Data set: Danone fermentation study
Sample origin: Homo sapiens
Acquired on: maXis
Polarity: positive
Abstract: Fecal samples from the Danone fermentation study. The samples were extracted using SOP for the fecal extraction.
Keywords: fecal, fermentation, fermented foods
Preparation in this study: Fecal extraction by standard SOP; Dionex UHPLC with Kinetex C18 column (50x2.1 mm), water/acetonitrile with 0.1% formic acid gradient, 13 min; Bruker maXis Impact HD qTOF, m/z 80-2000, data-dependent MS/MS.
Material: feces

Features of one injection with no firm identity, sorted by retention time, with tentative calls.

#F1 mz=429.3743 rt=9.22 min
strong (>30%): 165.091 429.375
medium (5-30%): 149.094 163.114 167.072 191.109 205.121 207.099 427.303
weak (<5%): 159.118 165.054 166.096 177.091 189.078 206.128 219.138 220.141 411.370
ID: Composition C29H49O2+; not identified further. A better scan would help confirm this.

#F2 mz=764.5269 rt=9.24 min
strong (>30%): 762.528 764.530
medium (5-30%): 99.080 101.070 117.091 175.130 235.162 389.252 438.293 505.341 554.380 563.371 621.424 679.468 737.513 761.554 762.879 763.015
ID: Losses from the precursor: HCN to 737.513. Fragments with one fitting formula: 117.091 C6H13O2+, 101.070 C4H9N2O+.

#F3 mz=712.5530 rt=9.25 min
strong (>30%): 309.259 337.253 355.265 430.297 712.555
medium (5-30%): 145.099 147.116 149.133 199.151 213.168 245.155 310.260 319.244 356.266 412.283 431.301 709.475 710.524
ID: Fragments with one fitting formula: 147.116 C11H15+.

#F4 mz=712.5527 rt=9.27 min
strong (>30%): 309.260 337.253 [C24H33O+] 355.264 [C24H35O2+] 430.296 [C26H40NO4+] 712.553 [C44H74NO6+ (precursor)]
medium (5-30%): 145.099 147.116 [C11H15+] 175.145 185.136 201.163 [C15H21+] 227.143 [C16H19O+] 245.155 255.203 310.257 356.267 365.137 412.284 [C26H38NO3+] 431.299
ID: Ion C44H74NO6+, likely [M+H]+ of C44H73NO6; structure open. A better scan would help confirm this. (p = 0.77).
Candidates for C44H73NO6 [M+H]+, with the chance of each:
  CCCCCCCCC=CCCCCCCCC(=O)OC1CCC2(C)C(CCC3C2CC(=O)C2(C)C(C(C)CCC(=O)NCC(=O)O)CCC32)C1 (in silico) 0.12
  none of these 0.88

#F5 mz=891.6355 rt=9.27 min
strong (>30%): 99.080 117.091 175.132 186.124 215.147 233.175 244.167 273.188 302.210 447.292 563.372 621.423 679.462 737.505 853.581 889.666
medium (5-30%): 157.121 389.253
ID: Fragments with one fitting formula: 117.091 C6H13O2+, 99.080 C6H11O+.

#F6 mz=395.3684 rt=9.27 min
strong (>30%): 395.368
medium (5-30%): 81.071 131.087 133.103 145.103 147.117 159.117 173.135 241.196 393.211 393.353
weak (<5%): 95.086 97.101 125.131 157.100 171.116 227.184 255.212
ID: Ion formula probably C29H47+.

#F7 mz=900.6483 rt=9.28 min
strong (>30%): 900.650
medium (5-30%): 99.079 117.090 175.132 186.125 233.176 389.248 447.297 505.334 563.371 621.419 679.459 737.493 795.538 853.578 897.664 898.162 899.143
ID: No confident match or formula.

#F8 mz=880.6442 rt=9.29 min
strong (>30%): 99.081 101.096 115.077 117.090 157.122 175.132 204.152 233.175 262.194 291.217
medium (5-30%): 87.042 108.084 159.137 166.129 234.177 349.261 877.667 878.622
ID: Fragments with one fitting formula: 101.096 C6H13O+, 99.081 C6H11O+.

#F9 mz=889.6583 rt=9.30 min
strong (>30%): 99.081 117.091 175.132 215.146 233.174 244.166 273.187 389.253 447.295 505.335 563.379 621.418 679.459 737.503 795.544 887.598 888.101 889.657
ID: Fragments with one fitting formula: 117.091 C6H13O2+, 99.081 C6H11O+.

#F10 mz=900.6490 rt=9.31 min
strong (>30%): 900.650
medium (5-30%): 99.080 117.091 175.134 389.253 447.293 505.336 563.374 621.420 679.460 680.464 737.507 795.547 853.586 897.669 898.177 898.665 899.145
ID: Fragments with one fitting formula: 117.091 C6H13O2+.

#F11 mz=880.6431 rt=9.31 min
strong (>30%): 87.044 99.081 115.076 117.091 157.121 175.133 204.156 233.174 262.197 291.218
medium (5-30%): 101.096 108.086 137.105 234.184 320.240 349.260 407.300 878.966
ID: Fragments with one fitting formula: 115.076 C6H11O2+, 101.096 C6H13O+, 99.081 C6H11O+, 87.044 C4H7O2+.

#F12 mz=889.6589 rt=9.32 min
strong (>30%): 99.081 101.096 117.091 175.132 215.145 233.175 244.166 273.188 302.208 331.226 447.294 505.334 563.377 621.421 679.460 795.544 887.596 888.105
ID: Fragments with one fitting formula: 117.091 C6H13O2+, 99.081 C6H11O+.

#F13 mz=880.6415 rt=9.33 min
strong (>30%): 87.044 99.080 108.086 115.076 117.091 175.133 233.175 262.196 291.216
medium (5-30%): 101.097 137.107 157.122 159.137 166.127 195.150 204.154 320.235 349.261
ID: Fragments with one fitting formula: 157.122 C9H17O2+, 137.107 C8H13N2+, 117.091 C6H13O2+, 115.076 C6H11O2+, 101.097 C6H13O+, 87.044 C4H7O2+.

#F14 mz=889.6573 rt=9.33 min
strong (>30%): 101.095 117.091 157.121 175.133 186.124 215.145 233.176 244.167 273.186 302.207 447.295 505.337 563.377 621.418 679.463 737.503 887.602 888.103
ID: Fragments with one fitting formula: 117.091 C6H13O2+.

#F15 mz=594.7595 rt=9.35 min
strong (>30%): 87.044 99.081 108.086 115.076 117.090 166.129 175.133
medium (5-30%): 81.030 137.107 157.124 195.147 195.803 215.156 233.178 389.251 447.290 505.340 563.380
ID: Fragments with one fitting formula: 137.107 C8H13N2+, 115.076 C6H11O2+, 99.081 C6H11O+, 87.044 C4H7O2+.

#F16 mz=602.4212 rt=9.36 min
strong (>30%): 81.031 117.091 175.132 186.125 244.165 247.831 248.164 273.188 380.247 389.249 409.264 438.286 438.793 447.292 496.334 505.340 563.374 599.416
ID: Fragments with one fitting formula: 117.091 C6H13O2+.

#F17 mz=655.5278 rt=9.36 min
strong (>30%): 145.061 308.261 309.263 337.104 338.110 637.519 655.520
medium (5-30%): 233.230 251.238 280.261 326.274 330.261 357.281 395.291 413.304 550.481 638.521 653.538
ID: Composition C37H71N2O7+; not identified further.

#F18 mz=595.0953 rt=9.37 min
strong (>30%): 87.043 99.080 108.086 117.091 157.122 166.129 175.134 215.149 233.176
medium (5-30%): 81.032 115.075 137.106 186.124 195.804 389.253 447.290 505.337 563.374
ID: Fragments with one fitting formula: 157.122 C9H17O2+, 117.091 C6H13O2+, 115.075 C6H11O2+, 87.043 C4H7O2+.

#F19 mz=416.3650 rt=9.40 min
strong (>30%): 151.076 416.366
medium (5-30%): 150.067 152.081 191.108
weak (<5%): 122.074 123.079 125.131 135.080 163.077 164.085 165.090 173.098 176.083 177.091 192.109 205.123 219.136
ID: Formula candidates: C24H51NO2P+ (55% of fragment height).

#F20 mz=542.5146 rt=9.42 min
strong (>30%): 270.279 [C17H36NO+] 524.506 [C33H66NO3+ (H2O lost)] 525.508 542.513 [C33H68NO4+ (precursor)]
medium (5-30%): 252.268 [C17H34N+] 253.270 271.282 272.260 506.492 [C33H64NO2+ (2 H2O lost)] 526.504
weak (<5%): 142.124 165.165 240.264 254.251 283.285 330.269 488.500 524.445
ID: A weak lead: Cer 33:0;O3, C33H67NO4, [M+H]+. A better scan would help confirm this. (p = 0.69)

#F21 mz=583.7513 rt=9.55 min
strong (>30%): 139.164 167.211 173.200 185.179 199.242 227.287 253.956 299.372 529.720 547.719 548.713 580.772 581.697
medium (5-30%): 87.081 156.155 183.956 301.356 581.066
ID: Losses from the precursor: H2O + NH3 to 548.713, 3 H2O to 529.720. Fragments with one fitting formula: 173.200 C10H25N2+, 87.081 C5H11O+.

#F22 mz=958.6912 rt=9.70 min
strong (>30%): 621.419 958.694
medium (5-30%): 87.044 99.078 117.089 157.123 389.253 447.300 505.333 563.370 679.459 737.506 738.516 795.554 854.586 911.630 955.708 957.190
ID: Fragments with one fitting formula: 157.123 C9H17O2+, 87.044 C4H7O2+.

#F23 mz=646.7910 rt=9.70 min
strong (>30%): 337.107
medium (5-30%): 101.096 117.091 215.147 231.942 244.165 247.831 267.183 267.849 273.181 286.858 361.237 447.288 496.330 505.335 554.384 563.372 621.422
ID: Fragments with one fitting formula: 117.091 C6H13O2+.

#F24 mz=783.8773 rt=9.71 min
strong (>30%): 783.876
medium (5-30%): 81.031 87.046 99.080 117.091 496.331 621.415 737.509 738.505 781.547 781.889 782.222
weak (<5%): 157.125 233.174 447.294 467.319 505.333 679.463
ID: Fragments with one fitting formula: 117.091 C6H13O2+, 99.080 C6H11O+.

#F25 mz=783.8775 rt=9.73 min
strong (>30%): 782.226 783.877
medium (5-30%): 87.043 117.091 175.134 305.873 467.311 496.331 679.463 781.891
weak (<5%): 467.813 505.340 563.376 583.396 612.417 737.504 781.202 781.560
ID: Fragments with one fitting formula: 117.091 C6H13O2+, 87.043 C4H7O2+.
